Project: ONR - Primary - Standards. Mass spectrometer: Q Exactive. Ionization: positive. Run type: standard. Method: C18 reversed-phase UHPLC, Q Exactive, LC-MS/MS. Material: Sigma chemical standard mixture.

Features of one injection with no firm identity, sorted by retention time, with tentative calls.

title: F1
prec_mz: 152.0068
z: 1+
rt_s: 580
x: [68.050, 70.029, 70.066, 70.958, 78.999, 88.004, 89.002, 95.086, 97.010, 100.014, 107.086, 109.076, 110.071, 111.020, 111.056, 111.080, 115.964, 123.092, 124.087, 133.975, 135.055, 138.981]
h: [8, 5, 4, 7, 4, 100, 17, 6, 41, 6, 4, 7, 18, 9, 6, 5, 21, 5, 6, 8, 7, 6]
No annotation.

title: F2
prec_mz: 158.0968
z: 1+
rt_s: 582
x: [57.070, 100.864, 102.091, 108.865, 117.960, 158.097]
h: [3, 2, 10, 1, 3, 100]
Reads as inorganic or metal-containing ion. A better scan would help confirm this.

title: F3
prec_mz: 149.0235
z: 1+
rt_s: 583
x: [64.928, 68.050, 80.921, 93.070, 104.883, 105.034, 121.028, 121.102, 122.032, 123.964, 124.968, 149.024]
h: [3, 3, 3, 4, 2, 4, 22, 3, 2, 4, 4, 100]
Ion formula C8H5O3+; adduct and structure open.

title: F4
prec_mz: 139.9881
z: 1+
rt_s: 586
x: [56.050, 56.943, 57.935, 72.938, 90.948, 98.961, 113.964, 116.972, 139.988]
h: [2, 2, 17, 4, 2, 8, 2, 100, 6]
Reads as inorganic or metal-containing ion.

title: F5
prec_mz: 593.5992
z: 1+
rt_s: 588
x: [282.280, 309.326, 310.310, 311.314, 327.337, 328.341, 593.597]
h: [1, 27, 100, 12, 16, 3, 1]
assignment: [null, "C20H41N2+", "C20H40NO+", null, "C20H43N2O+", null, "C38H77N2O2+ (precursor)"]
[M+H]+ of C38H76N2O2; probably CCCCCCCCCCCCCCCCCC(=O)NCCNC(=O)CCCCCCCCCCCCCCCCC or a near isomer. Class: Fatty Acyls.
Structure candidates for C38H76N2O2 [M+H]+, most likely first: CCCCCCCCCCCCCCCCCC(=O)NCCNC(=O)CCCCCCCCCCCCCCCCC, p=0.75; not listed, p=0.25

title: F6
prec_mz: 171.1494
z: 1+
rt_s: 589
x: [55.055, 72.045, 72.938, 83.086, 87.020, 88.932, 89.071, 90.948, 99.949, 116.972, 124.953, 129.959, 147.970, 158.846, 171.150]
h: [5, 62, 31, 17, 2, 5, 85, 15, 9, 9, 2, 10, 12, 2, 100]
assignment: ["C4H7+", "C3H6NO+ loss of C6H13N", null, "C6H11+ loss of C3H8N2O", null, null, "C3H9N2O+ loss of C6H10", null, null, null, null, null, null, null, "C9H19N2O+ (precursor)"]
Tentatively 3-Cyclohexyl-1,1-dimethylurea, CN(C)C(=O)NC1CCCCC1 (C9H18N2O, [M+H]+).
Structure candidates for C9H18N2O [M+H]+, most likely first: 3-Cyclohexyl-1,1-dimethylurea, CN(C)C(=O)NC1CCCCC1, p=0.58; not listed, p=0.42

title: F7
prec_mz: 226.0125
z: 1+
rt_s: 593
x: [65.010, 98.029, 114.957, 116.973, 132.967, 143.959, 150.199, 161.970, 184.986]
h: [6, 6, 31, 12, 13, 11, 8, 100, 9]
Reads as inorganic or metal-containing ion.

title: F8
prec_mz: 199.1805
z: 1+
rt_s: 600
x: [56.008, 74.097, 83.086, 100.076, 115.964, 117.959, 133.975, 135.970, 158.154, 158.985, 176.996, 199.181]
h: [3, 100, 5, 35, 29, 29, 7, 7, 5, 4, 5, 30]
assignment: [null, "C4H12N+", "C6H11+", "C5H10NO+ loss of C6H13N", null, null, null, null, "C9H20NO+ loss of C2H3N", null, null, "C11H23N2O+ (precursor)"]
Likely formula C11H22N2O ([M+H]+, ion C11H23N2O+). Class: Organic carbonic acids and derivatives.
Structure candidates for C11H22N2O [M+H]+, most likely first: 3-cyclohexyl-1,1-diethylurea, CCN(CC)C(=O)NC1CCCCC1, p=0.30; not listed, p=0.70
